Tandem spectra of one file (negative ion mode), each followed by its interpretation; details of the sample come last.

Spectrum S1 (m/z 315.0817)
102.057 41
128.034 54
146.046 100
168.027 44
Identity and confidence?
Fragments with one fitting formula: 102.057 C4H8NO2-. Tentative formulas, best first: C12H15N2O8-, score 0.30. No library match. RT 402 s.

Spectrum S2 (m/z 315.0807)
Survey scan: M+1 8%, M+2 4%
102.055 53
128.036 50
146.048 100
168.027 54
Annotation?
Fragments with one fitting formula: 128.036 C5H6NO3-, 102.055 C4H8NO2-. Formula: undetermined. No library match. RT 397 s.

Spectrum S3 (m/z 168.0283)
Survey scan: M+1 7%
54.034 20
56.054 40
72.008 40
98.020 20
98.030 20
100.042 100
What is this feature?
The ion is C5H7NNaO4-. Another ion of the same compound would help confirm this. Much of the strong signal is not assigned to this ion. RT 398 s.

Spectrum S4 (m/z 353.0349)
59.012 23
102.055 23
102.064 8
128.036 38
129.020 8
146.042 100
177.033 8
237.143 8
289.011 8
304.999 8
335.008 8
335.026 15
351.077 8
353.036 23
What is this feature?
Losses from the precursor: H2O to 335.026. Fragments with one fitting formula: 129.020 C5H5O4-, 128.036 C5H6NO3-, 102.055 C4H8NO2-. Formula: undetermined. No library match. RT 404 s.

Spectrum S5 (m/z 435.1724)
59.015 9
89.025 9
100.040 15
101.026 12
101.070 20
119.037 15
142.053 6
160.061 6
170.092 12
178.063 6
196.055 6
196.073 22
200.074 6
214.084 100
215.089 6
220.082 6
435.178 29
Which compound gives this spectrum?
C16H27N4O10-; most likely C16H28N4O10 as [M-H]-. No structure assigned. A better scan would help confirm this. Estimated probability 0.92. RT 400 s.
Peak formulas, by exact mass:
  m/z 59.015 C2H3O2-
  m/z 89.025 C3H5O3-
  m/z 100.040 C4H6NO2-
  m/z 119.037 C5H3N4-
  m/z 160.061 C6H10NO4-
  m/z 196.073 C8H10N3O3-
  m/z 220.082 C8H14NO6-
Candidates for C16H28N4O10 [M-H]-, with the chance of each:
  10% CC(=O)NC1C(NC(=O)CC(N)C(=O)NC(C(=O)O)C(C)O)OC(CO)C(O)C1O (in silico)
  90% other

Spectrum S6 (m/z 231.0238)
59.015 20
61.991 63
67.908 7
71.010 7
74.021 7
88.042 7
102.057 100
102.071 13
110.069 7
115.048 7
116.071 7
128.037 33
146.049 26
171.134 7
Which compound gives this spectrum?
Formula: undetermined. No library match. RT 397 s.

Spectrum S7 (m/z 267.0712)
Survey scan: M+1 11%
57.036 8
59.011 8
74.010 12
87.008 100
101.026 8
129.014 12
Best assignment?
Best ion formula, uncertain: C9H15O9-. Another ion of the same compound would help confirm this. Estimated probability 0.82. RT 400 s.
Peak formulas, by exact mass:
  m/z 87.008 C3H3O3-

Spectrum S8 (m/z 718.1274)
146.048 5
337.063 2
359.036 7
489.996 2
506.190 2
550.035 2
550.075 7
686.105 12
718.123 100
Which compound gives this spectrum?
Formula: undetermined. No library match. RT 405 s.

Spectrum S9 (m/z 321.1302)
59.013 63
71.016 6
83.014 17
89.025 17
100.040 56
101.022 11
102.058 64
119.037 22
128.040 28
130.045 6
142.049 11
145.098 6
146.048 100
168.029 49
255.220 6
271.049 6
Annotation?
Fragments with one fitting formula: 100.040 C4H6NO2-, 89.025 C3H5O3-, 83.014 C4H3O2-. Often a marker: 89.025 (lactate); isomers are possible. Formula: undetermined. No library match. RT 397 s.

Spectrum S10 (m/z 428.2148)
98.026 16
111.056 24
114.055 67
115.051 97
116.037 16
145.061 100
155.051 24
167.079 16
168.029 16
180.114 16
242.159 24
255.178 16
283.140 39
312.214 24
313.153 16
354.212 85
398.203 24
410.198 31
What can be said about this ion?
Losses from the precursor: CH2O to 398.203. Fragments with one fitting formula: 145.061 C5H9N2O3-, 115.051 C4H7N2O2-, 114.055 C5H8NO2-, 111.056 C5H7N2O-. Formula: undetermined. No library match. RT 404 s.

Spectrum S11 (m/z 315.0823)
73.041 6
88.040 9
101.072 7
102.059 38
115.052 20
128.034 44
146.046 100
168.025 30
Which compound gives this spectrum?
Fragments with one fitting formula: 101.072 C4H9N2O-, 88.040 C3H6NO2-, 73.041 C2H5N2O-. Formula: undetermined. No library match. RT 401 s.

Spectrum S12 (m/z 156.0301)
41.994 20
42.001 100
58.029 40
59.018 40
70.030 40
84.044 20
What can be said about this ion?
Best ion formula, uncertain: C6H6NO4-. A better scan would help confirm this. Much of the strong signal is not assigned to this ion. RT 400 s.

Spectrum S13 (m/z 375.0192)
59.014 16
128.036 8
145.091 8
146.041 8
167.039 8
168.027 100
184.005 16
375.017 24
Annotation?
Fragments with one fitting formula: 128.036 C5H6NO3-, 59.014 C2H3O2-. Formula: undetermined. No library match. RT 404 s.

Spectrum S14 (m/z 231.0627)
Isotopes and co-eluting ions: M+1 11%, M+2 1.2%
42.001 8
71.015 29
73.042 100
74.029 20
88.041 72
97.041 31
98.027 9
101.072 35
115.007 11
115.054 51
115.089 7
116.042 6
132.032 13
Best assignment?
Fragments with one fitting formula: 101.072 C4H9N2O-, 97.041 C4H5N2O-, 88.041 C3H6NO2-. Formula: undetermined. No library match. RT 402 s.

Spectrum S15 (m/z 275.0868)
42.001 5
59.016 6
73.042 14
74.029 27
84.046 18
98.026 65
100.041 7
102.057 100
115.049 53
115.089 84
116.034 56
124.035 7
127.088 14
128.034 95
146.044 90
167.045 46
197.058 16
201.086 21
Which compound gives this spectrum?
Losses from the precursor: C2H2O3 to 201.086, C5H7NO3 to 146.044. Fragments with one fitting formula: 116.034 C4H6NO3-, 102.057 C4H8NO2-, 100.041 C4H6NO2-, 84.046 C4H6NO-. Formula: undetermined. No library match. RT 403 s.

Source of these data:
Source: Homo sapiens
Acquired on: ABI Sciex 6600 TripleTOF
Material: Cultured cells
Strain: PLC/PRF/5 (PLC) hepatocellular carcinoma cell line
Genotype: circLARP2 knockout
Run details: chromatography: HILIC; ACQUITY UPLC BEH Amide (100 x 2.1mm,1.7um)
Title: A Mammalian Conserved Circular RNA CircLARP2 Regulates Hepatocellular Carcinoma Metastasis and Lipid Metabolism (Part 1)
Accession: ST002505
